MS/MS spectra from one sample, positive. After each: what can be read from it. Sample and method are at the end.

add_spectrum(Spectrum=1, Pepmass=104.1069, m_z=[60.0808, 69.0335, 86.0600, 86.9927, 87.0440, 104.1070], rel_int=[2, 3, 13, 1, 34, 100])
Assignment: Ion formula C5H14NO+; adduct and structure open. This scan alone may not settle the call.

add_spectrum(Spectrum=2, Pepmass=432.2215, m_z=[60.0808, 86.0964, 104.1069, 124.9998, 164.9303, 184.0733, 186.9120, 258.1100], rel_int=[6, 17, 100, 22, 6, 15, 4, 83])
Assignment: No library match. No confident formula. Fragments with one fitting formula: 104.1069 C5H14NO+, 86.0964 C5H12N+, 60.0808 C3H10N+. Commonly read as 104.1069 (choline), though other structures fit.

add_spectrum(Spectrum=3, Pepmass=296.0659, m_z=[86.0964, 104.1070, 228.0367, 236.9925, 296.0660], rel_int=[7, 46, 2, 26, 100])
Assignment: [M+K]+ of C8H20NO6P, probably Glycero-3-phosphocholine, C[N+](C)(C)CCOP(=O)([O-])OCC(O)CO. Class: Glycerophospholipids. Confidence 0.87.
Peak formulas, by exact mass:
- 296.0660 = precursor
- 236.9925 = C5H11KO6P+ from *CCOP(=O)([O-])OCC(O)CO
- 104.1070 = C5H14NO+ choline
- 86.0964 = C5H12N+
Ranked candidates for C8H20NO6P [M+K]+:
- Glycero-3-phosphocholine, C[N+](C)(C)CCOP(=O)([O-])OCC(O)CO (0.87)
- not listed (0.13)

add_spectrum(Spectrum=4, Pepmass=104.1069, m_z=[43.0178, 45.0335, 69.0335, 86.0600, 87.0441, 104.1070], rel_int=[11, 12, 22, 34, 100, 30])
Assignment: Ion formula C5H14NO+; adduct and structure open. May be an in-source fragment. Some main peaks are unassigned, so the spectrum may be mixed.

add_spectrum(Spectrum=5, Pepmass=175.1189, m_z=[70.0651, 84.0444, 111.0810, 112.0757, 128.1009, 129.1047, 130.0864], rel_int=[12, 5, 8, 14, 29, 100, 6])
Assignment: Best ion formula, uncertain: C6H15N4O2+. Some main peaks are unassigned, so the spectrum may be mixed.

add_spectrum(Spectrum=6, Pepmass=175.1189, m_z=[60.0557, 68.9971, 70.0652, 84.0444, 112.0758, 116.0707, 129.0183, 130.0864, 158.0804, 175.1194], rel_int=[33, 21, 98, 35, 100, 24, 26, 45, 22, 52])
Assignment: Ion formula C6H15N4O2+; adduct and structure open. Class: Carboxylic acids and derivatives. Confidence 1.00.
Peak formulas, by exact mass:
- 175.1194 = precursor
- 116.0707 = C5H10NO2+ (loss of CH5N3)
- 84.0444 = C4H6NO+ (loss of C2H9N3O)
- 70.0652 = C4H8N+ (loss of C2H7N3O2)
- 68.9971 = C3HO2+ (loss of C3H14N4)

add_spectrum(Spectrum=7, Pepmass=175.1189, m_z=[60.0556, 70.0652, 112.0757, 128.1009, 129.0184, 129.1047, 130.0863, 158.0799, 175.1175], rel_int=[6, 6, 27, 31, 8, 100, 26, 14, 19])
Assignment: Best ion formula, uncertain: C6H15N4O2+. Some main peaks are unassigned, so the spectrum may be mixed.

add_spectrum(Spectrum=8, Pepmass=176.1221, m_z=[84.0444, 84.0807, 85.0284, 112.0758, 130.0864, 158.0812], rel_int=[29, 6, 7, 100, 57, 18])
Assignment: Ion formula C6H15N4O2+; adduct and structure open. The selected precursor is its M+1 isotope peak.

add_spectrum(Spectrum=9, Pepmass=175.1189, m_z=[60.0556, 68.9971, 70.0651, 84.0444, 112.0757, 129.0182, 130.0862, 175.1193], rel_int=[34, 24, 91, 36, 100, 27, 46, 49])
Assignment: Ion formula C6H15N4O2+; adduct and structure open. Class: Carboxylic acids and derivatives. Confidence 1.00.
Peak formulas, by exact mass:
- 175.1193 = precursor
- 84.0444 = C4H6NO+ (loss of C2H9N3O)
- 70.0651 = C4H8N+ (loss of C2H7N3O2)
- 68.9971 = C3HO2+ (loss of C3H14N4)

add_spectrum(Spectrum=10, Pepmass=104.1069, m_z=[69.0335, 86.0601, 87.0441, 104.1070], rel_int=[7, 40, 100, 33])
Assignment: Ion formula C5H14NO+; adduct and structure open. This scan alone may not settle the call. Some main peaks are unassigned, so the spectrum may be mixed.

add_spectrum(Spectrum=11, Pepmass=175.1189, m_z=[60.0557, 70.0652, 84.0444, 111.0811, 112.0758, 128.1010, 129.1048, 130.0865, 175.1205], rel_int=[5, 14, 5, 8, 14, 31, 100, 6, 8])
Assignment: Best ion formula, uncertain: C6H15N4O2+. Some main peaks are unassigned, so the spectrum may be mixed.

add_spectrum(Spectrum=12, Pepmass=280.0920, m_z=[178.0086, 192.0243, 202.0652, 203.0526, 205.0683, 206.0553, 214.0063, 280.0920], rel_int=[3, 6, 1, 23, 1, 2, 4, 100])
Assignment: Ion formula C8H20NNaO6P+; adduct and structure open. This scan alone may not settle the call.

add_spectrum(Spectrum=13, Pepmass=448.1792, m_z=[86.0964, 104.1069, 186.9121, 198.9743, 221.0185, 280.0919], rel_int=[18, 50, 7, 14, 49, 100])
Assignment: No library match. No confident formula. Fragments with one fitting formula: 104.1069 C5H14NO+, 86.0964 C5H12N+. Commonly read as 104.1069 (choline), 86.0964 (leucine or isoleucine immonium), though other structures fit.

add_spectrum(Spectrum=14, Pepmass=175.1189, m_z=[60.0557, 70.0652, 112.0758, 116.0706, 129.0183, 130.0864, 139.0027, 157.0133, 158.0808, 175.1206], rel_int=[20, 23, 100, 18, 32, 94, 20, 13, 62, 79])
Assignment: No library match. No confident formula. Fragments with one fitting formula: 130.0864 C6H12NO2+, 116.0706 C5H10NO2+, 70.0652 C4H8N+. Commonly read as 70.0652 (proline immonium), though other structures fit.

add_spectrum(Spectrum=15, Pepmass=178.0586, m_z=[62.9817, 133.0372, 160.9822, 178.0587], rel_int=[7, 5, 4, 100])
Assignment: Ion formula C6H9N3NaO2+; adduct and structure open.

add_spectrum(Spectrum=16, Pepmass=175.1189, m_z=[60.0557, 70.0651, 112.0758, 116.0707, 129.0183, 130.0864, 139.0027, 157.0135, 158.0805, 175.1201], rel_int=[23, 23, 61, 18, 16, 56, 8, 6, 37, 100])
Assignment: Ion formula C6H15N4O2+; adduct and structure open.

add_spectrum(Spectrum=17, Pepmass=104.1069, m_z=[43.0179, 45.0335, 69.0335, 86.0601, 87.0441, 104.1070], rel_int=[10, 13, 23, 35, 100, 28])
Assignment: Ion formula C5H14NO+; adduct and structure open. May be an in-source fragment. Some main peaks are unassigned, so the spectrum may be mixed.

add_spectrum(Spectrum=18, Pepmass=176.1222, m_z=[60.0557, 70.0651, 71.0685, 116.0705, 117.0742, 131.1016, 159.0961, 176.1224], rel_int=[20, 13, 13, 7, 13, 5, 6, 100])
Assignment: [M+H]+ of C6H14N4O2; best candidate, uncertain: Arginine, NC(N)=NCCCC(N)C(=O)O. Class: Carboxylic acids and derivatives. The selected precursor is its M+1 isotope peak. Confidence 0.65.

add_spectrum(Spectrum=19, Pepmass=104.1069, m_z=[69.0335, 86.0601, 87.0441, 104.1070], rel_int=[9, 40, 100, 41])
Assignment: Ion formula C5H14NO+; adduct and structure open. This scan alone may not settle the call. Some main peaks are unassigned, so the spectrum may be mixed.

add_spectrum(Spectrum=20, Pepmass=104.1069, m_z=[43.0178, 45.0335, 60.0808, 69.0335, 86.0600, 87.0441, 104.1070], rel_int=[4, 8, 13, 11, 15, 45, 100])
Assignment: Ion formula C5H14NO+; adduct and structure open. May be an in-source fragment.

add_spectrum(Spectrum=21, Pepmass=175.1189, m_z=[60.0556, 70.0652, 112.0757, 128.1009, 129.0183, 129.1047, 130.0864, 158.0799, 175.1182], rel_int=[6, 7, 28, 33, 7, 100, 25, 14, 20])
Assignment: Best ion formula, uncertain: C6H15N4O2+. Some main peaks are unassigned, so the spectrum may be mixed.

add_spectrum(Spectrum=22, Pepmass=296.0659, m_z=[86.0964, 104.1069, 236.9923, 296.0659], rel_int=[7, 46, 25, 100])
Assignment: [M+K]+ of C8H20NO6P, probably Glycero-3-phosphocholine, C[N+](C)(C)CCOP(=O)([O-])OCC(O)CO. Class: Glycerophospholipids. Confidence 0.87.
Peak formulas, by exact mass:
- 296.0659 = precursor
- 236.9923 = C5H11KO6P+ from *CCOP(=O)([O-])OCC(O)CO
- 104.1069 = C5H14NO+ choline
- 86.0964 = C5H12N+
Ranked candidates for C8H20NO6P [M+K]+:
- Glycero-3-phosphocholine, C[N+](C)(C)CCOP(=O)([O-])OCC(O)CO (0.87)
- not listed (0.13)

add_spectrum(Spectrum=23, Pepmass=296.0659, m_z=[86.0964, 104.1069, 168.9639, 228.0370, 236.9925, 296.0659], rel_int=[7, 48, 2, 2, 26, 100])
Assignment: [M+K]+ of C8H20NO6P, probably Glycero-3-phosphocholine, C[N+](C)(C)CCOP(=O)([O-])OCC(O)CO. Class: Glycerophospholipids. Confidence 0.87.
Peak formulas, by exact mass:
- 296.0659 = precursor
- 236.9925 = C5H11KO6P+ from *CCOP(=O)([O-])OCC(O)CO
- 104.1069 = C5H14NO+ choline
- 86.0964 = C5H12N+
Ranked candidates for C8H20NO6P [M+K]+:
- Glycero-3-phosphocholine, C[N+](C)(C)CCOP(=O)([O-])OCC(O)CO (0.87)
- not listed (0.13)

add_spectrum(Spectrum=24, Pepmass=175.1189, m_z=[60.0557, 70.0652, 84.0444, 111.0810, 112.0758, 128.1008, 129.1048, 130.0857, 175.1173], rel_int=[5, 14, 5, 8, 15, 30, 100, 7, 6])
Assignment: Best ion formula, uncertain: C6H15N4O2+. Some main peaks are unassigned, so the spectrum may be mixed.

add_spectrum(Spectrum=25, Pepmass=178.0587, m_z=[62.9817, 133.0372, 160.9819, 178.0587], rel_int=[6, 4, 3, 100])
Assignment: Ion formula C6H9N3NaO2+; adduct and structure open.

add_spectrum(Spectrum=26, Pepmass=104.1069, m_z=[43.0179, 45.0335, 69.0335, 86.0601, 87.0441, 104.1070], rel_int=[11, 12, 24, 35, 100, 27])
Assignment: Ion formula C5H14NO+; adduct and structure open. May be an in-source fragment. Some main peaks are unassigned, so the spectrum may be mixed.

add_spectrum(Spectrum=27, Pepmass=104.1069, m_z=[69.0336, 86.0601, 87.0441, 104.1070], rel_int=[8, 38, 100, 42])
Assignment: Ion formula C5H14NO+; adduct and structure open. May be an in-source fragment. Some main peaks are unassigned, so the spectrum may be mixed.

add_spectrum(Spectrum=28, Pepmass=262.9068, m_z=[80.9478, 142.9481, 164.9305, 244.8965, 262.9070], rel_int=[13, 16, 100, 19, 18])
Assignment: Likely inorganic or metal-containing ion. Confidence 0.80.

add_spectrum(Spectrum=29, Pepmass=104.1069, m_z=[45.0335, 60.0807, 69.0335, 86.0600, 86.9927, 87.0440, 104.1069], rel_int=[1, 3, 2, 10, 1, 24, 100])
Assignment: Ion formula C5H14NO+; adduct and structure open. This scan alone may not settle the call.

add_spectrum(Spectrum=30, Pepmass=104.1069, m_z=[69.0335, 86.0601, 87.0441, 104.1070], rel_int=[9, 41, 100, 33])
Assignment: Ion formula C5H14NO+; adduct and structure open. This scan alone may not settle the call. Some main peaks are unassigned, so the spectrum may be mixed.
